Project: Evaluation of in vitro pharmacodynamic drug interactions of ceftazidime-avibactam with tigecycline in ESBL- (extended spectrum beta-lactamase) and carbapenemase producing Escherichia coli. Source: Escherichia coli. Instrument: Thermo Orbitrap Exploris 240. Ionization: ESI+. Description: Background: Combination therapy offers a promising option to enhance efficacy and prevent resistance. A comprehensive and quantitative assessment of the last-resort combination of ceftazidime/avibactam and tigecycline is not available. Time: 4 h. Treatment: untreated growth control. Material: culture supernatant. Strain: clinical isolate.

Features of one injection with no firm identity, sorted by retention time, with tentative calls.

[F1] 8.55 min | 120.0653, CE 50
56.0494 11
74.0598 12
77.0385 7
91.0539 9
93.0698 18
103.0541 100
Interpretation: The ion is C4H10NO3+. The spectrum may be mixed.

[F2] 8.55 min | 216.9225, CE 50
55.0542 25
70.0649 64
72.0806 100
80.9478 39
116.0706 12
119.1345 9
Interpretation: Likely salt cluster ion: C2O2ClF3Na3+. A better scan would help confirm this. Confidence 0.94. The spectrum may be mixed.

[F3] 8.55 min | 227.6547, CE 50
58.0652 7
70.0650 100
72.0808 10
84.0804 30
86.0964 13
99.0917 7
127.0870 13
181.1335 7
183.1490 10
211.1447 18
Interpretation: No annotation.

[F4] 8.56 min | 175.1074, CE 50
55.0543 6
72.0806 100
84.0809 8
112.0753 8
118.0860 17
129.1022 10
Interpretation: Tentatively Gly-Val, CC(C)C(NC(=O)CN)C(=O)O or a related isomer (C7H14N2O3, [M+H]+). Confidence 0.57.
Possible structures for C7H14N2O3 [M+H]+ (probability): 0.57 Gly-Val, CC(C)C(NC(=O)CN)C(=O)O; 0.04 Glycylnorvaline, CCCC(NC(=O)CN)C(=O)O; 0.39 not listed
Assigned peaks: 55.0543 = C4H7+; 72.0806 = C4H10N+; 84.0809 = C5H10N+ (loss of C2H5NO3); 112.0753 = C6H10NO+ (loss of CH5NO2); 118.0860 = C5H12NO2+ (loss of C2H3NO); 129.1022 = C6H13N2O+ (loss of CH2O2)

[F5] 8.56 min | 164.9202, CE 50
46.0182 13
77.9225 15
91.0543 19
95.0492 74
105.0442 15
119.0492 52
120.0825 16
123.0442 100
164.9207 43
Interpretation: Unknown.

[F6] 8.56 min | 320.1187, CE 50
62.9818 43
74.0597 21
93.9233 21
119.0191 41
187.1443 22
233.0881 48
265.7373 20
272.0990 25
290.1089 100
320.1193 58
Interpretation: Mass differences fit CH2O to 290.1089. Fragments with one fitting formula: 74.0597 C3H8NO+.

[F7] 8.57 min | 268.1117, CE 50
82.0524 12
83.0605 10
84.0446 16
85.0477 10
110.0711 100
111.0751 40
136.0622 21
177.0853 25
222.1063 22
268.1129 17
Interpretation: Tentatively O=C1CCC(C(=O)NC(Cc2cnc[nH]2)C(=O)O)N1 or a related isomer (C11H14N4O4, [M+H]+). What was isolated is the M+1 isotope of that ion. Confidence 0.57.

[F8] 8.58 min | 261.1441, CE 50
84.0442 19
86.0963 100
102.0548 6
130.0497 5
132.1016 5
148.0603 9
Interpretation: [M+H]+ of C11H20N2O5; probably Leu-Glu, CC(C)CC(N)C(=O)NC(CCC(=O)O)C(=O)O or a near isomer. Confidence 0.88.
Possible structures for C11H20N2O5 [M+H]+ (probability): 0.88 Leu-Glu, CC(C)CC(N)C(=O)NC(CCC(=O)O)C(=O)O; 0.12 not listed
Assigned peaks: 84.0442 = C4H6NO+; 86.0963 = C5H12N+; 102.0548 = C4H8NO2+; 130.0497 = C5H8NO3+; 132.1016 = C6H14NO2+; 148.0603 = C5H10NO4+

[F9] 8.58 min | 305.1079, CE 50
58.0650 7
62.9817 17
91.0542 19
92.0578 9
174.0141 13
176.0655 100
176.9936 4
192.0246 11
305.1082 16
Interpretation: Mass differences fit C5H7NO3 to 176.0655. Fragments with one fitting formula: 91.0542 C7H7+, 58.0650 C3H8N+. Commonly read as 91.0542 (benzyl or tropylium), though other structures fit.

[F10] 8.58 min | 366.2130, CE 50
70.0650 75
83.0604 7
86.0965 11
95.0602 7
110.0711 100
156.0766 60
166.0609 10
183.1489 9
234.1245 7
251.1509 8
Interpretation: Tentatively CCC(C)C(NC(=O)C(Cc1cnc[nH]1)NC(=O)C1CCCN1)C(=O)O or a related isomer (C17H27N5O4, [M+H]+). Confidence 0.51.
Possible structures for C17H27N5O4 [M+H]+ (probability): 0.29 CC(C)CC(NC(=O)C(Cc1cnc[nH]1)NC(=O)C1CCCN1)C(=O)O; 0.14 CCC(C)C(NC(=O)C(Cc1cnc[nH]1)NC(=O)C1CCCN1)C(=O)O; 0.57 not listed
Assigned peaks: 70.0650 = C4H8N+; 83.0604 = C4H7N2+; 86.0965 = C5H12N+; 95.0602 = C5H7N2+; 110.0711 = C5H8N3+; 156.0766 = C6H10N3O2+; 166.0609 = C7H8N3O2+; 183.1489 = C10H19N2O+

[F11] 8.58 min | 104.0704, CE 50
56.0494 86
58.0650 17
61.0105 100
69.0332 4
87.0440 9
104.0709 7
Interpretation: Ion C4H10NO2+, likely [M+H]+ of C4H9NO2; structure open. Confidence 0.86.
Possible structures for C4H9NO2 [M+H]+ (probability): 0.11 (3-aminooxetan-3-yl)methanol, NC1(CO)COC1; 0.89 not listed
Assigned peaks: 56.0494 = C3H6N+ (loss of CH4O2); 58.0650 = C3H8N+ (loss of CH2O2); 69.0332 = C4H5O+ (loss of H2O + NH3); 87.0440 = C4H7O2+ (loss of NH3); 104.0709 = precursor

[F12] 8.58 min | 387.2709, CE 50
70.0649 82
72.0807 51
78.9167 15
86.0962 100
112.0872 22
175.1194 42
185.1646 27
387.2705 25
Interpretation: Tentatively VIR, CCC(C)C(NC(=O)C(N)C(C)C)C(=O)NC(CCCN=C(N)N)C(=O)O or a related isomer (C17H34N6O4, [M+H]+). Confidence 0.52.
Possible structures for C17H34N6O4 [M+H]+ (probability): 0.18 VIR, CCC(C)C(NC(=O)C(N)C(C)C)C(=O)NC(CCCN=C(N)N)C(=O)O; 0.10 valylleucylarginine, CC(C)CC(NC(=O)C(N)C(C)C)C(=O)NC(CCCN=C(N)N)C(=O)O; 0.72 not listed
Assigned peaks: 70.0649 = C4H8N+; 72.0807 = C4H10N+; 86.0962 = C5H12N+; 112.0872 = C5H10N3+; 175.1194 = C6H15N4O2+; 185.1646 = C10H21N2O+; 387.2705 = precursor

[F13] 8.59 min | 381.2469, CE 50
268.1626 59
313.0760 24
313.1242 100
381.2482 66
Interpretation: Ion formula probably C17H34N4NaO4+. A better scan would help confirm this.

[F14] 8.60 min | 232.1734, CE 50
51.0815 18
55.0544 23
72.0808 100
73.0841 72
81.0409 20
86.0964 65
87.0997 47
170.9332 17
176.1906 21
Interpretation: The ion is C11H23N2O3+. What was isolated is the M+1 isotope of that ion.

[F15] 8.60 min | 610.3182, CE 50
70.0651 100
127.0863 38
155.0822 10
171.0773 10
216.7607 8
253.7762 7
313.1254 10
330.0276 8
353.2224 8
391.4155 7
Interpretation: Ion formula probably C27H44N7O9+. Confidence 0.58.
Assigned peaks: 70.0651 = C4H8N+; 127.0863 = C6H11N2O+; 155.0822 = C7H11N2O2+; 313.1254 = C11H17N6O5+; 353.2224 = C22H29N2O2+

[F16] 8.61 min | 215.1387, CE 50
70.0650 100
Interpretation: [M+H]+ of C10H18N2O3; probably H-Pro-Val-OH, CC(C)C(NC(=O)C1CCCN1)C(=O)O or a near isomer. Confidence 0.78.
Possible structures for C10H18N2O3 [M+H]+ (probability): 0.78 H-Pro-Val-OH, CC(C)C(NC(=O)C1CCCN1)C(=O)O; 0.22 not listed
Assigned peaks: 70.0650 = C4H8N+

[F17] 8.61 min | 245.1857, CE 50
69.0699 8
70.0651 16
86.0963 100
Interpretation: Tentatively H-Leu-Ile-OH, CCC(C)C(NC(=O)C(N)CC(C)C)C(=O)O or a related isomer (C12H24N2O3, [M+H]+). Confidence 0.58.
Assigned peaks: 69.0699 = C5H9+; 70.0651 = C4H8N+; 86.0963 = C5H12N+

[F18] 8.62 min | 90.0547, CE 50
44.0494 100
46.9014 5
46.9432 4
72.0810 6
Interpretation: Ion C3H8NO2+, likely [M+H]+ of C3H7NO2; structure open. Confidence 0.83.
Possible structures for C3H7NO2 [M+H]+ (probability): 0.18 Sarcosine, CNCC(=O)O; 0.82 not listed
Assigned peaks: 44.0494 = C2H6N+ (loss of CH2O2)

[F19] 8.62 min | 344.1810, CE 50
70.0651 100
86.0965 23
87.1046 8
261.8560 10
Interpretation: Ion formula probably C15H26N3O6+. Another ion of the same compound would help confirm this. Confidence 0.88.
Assigned peaks: 70.0651 = C4H8N+; 86.0965 = C5H12N+

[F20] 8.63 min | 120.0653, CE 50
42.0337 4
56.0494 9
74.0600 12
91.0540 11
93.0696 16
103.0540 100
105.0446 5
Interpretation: The ion is C4H10NO3+. The spectrum may be mixed.

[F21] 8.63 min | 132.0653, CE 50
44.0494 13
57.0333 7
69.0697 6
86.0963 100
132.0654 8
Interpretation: The ion is C5H10NO3+. Much of the strong signal is not assigned to this ion. The spectrum may be mixed.

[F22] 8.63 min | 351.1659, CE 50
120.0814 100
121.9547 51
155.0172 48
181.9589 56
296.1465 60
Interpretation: The ion is C16H23N4O5+. A better scan would help confirm this.

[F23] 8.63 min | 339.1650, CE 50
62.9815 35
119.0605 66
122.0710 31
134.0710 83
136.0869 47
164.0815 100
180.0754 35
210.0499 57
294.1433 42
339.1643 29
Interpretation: Ion C15H23N4O5+, likely [M+H]+ of C15H22N4O5; structure open. Confidence 0.86.
Assigned peaks: 119.0605 = C7H7N2+; 122.0710 = C6H8N3+; 134.0710 = C7H8N3+; 136.0869 = C7H10N3+; 164.0815 = C8H10N3O+; 210.0499 = C8H8N3O4+; 339.1643 = precursor

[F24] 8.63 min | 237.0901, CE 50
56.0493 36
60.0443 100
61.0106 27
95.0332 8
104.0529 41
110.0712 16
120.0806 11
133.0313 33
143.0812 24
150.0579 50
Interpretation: Tentatively Serylmethionine, CSCCC(NC(=O)C(N)CO)C(=O)O or a related isomer (C8H16N2O4S, [M+H]+). Confidence 0.64.
Possible structures for C8H16N2O4S [M+H]+ (probability): 0.64 Serylmethionine, CSCCC(NC(=O)C(N)CO)C(=O)O; 0.36 not listed
Assigned peaks: 56.0493 = C3H6N+; 60.0443 = C2H6NO+; 61.0106 = C2H5S+; 95.0332 = C2H7O4+; 104.0529 = C4H10NS+; 120.0806 = C8H10N+; 133.0313 = C5H9O2S+; 143.0812 = C6H11N2O2+ (loss of C2H6O2S); 150.0579 = C5H12NO2S+ (loss of C3H5NO2)

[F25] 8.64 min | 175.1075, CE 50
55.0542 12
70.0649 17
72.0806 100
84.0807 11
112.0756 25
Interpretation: Tentatively Gly-Val, CC(C)C(NC(=O)CN)C(=O)O or a related isomer (C7H14N2O3, [M+H]+). Likely class: Carboxylic acids and derivatives. Confidence 0.55.
Possible structures for C7H14N2O3 [M+H]+ (probability): 0.55 Gly-Val, CC(C)C(NC(=O)CN)C(=O)O; 0.04 Glycylnorvaline, CCCC(NC(=O)CN)C(=O)O; 0.41 not listed
Assigned peaks: 55.0542 = C4H7+; 70.0649 = C4H8N+; 72.0806 = C4H10N+; 84.0807 = C5H10N+ (loss of C2H5NO3); 112.0756 = C6H10NO+ (loss of CH5NO2)

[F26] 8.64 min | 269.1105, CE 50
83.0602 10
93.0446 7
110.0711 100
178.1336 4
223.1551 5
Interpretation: The ion is C10H18N2NaO5+. Another ion of the same compound would help confirm this. The spectrum may be mixed.

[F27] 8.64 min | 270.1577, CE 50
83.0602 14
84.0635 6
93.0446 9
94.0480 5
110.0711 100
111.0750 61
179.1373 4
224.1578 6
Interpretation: Fragments with one fitting formula: 110.0711 C5H8N3+, 93.0446 C5H5N2+, 83.0602 C4H7N2+. Commonly read as 110.0711 (histidine immonium), though other structures fit. The spectrum may be mixed.

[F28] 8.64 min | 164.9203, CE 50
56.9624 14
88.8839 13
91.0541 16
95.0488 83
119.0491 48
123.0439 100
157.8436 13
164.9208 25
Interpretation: No annotation.

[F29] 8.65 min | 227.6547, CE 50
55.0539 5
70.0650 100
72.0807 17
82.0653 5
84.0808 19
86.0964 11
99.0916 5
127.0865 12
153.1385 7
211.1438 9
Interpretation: Unknown.

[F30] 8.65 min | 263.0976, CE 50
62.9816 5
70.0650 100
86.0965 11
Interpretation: Fragments with one fitting formula: 70.0650 C4H8N+. Commonly read as 70.0650 (proline immonium), though other structures fit. Formula candidates: C12H20KN2S+, score 0.15. The spectrum may be mixed.

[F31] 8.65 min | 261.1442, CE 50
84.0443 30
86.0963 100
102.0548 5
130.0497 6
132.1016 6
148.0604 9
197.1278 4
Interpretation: [M+H]+ of C11H20N2O5; probably Leu-Glu, CC(C)CC(N)C(=O)NC(CCC(=O)O)C(=O)O or a near isomer. Likely class: Carboxylic acids and derivatives. Confidence 0.88.
Possible structures for C11H20N2O5 [M+H]+ (probability): 0.88 Leu-Glu, CC(C)CC(N)C(=O)NC(CCC(=O)O)C(=O)O; 0.12 not listed
Assigned peaks: 84.0443 = C4H6NO+; 86.0963 = C5H12N+; 102.0548 = C4H8NO2+; 130.0497 = C5H8NO3+; 132.1016 = C6H14NO2+; 148.0604 = C5H10NO4+; 197.1278 = C10H17N2O2+ (loss of CH2O2 + H2O)

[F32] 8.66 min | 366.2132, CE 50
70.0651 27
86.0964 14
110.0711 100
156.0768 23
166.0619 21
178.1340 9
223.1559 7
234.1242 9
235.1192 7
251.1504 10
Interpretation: Tentatively CCC(C)C(NC(=O)C(Cc1cnc[nH]1)NC(=O)C1CCCN1)C(=O)O or a related isomer (C17H27N5O4, [M+H]+). Confidence 0.51.
Possible structures for C17H27N5O4 [M+H]+ (probability): 0.29 CC(C)CC(NC(=O)C(Cc1cnc[nH]1)NC(=O)C1CCCN1)C(=O)O; 0.14 CCC(C)C(NC(=O)C(Cc1cnc[nH]1)NC(=O)C1CCCN1)C(=O)O; 0.57 not listed
Assigned peaks: 70.0651 = C4H8N+; 86.0964 = C5H12N+; 110.0711 = C5H8N3+; 156.0768 = C6H10N3O2+; 178.1340 = C10H16N3+; 223.1559 = C11H19N4O+; 234.1242 = C12H16N3O2+; 235.1192 = C11H15N4O2+; 251.1504 = C12H19N4O2+

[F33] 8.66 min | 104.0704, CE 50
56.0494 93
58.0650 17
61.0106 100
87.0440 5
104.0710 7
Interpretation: Ion C4H10NO2+, likely [M+H]+ of C4H9NO2; structure open. Confidence 0.85.
Possible structures for C4H9NO2 [M+H]+ (probability): 0.11 (3-aminooxetan-3-yl)methanol, NC1(CO)COC1; 0.89 not listed
Assigned peaks: 56.0494 = C3H6N+ (loss of CH4O2); 58.0650 = C3H8N+ (loss of CH2O2); 87.0440 = C4H7O2+ (loss of NH3); 104.0710 = precursor

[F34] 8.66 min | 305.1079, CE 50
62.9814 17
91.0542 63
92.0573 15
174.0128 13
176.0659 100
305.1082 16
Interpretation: Mass differences fit C5H7NO3 to 176.0659. Fragments with one fitting formula: 91.0542 C7H7+. Commonly read as 91.0542 (benzyl or tropylium), though other structures fit.
